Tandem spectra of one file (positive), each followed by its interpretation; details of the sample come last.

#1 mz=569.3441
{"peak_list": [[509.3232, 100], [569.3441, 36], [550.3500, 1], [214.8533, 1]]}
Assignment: Tentative composition C32H50NaO7+.
Annotated peaks: 509.3232 C30H46NaO5+ (loss of C2H4O2); 569.3441 C32H50NaO7+ precursor

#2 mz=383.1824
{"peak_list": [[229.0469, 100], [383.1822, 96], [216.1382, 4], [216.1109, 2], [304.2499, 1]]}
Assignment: Tentatively COc1c(C)c2c(c(O)c1CC=C(C)CCCC(C)C(C)=O)C(=O)OC2 or a related isomer (C21H28O5, [M+Na]+).
Possible structures for C21H28O5 [M+Na]+ (probability): 36% COc1c(C)c2c(c(O)c1CC=C(C)CCCC(C)C(C)=O)C(=O)OC2; 22% COc1c(C)c2c(c(O)c1CC=C(C)CCC=C(C)CCO)C(=O)OC2; 42% not listed
Annotated peaks: 229.0469 C11H10NaO4+; 383.1822 C21H28NaO5+ precursor

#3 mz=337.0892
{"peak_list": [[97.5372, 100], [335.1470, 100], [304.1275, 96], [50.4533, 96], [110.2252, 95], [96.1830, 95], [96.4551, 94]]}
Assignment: Composition C14H18NaO8+; not identified further. This scan alone may not settle the call. Some main peaks are unassigned, so the spectrum may be mixed.

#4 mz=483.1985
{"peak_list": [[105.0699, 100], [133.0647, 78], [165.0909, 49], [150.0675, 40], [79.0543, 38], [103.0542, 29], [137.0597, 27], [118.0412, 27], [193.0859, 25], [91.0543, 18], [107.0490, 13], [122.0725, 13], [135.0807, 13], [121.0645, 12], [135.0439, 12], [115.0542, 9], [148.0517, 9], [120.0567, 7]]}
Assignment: [M+Na]+ of C25H32O8; best candidate, uncertain: C=CCc1cc(OC)c(OC(C)C(OC(C)=O)c2cc(OC)c(OC)c(OC)c2)c(OC)c1.
Possible structures for C25H32O8 [M+Na]+ (probability): 58% C=CCc1cc(OC)c(OC(C)C(OC(C)=O)c2cc(OC)c(OC)c(OC)c2)c(OC)c1; 42% not listed
Annotated peaks: 79.0543 C6H7+; 91.0543 C7H7+; 103.0542 C8H7+; 105.0699 C8H9+; 107.0490 C7H7O+; 115.0542 C9H7+; 118.0412 C8H6O+•; 121.0645 C8H9O+; 122.0725 C8H10O+•; 133.0647 C9H9O+; 135.0439 C8H7O2+; 135.0807 C9H11O+; 137.0597 C8H9O2+; 150.0675 C9H10O2+•; 165.0909 C10H13O2+; 193.0859 C11H13O3+

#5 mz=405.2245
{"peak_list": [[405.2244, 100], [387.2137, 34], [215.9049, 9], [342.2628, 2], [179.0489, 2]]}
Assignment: Tentative composition C21H34NaO6+.
Possible structures for C21H34O6 [M+Na]+ (probability): 37% Stemphyloxin I, CCC(CO)C1C(C)(O)C(=O)C2CC(C)(O)CC(C)C2C1(C)C(=O)C=CO; 63% not listed
Annotated peaks: 179.0489 C13H7O+; 387.2137 C21H32NaO5+ (loss of H2O); 405.2244 C21H34NaO6+ precursor
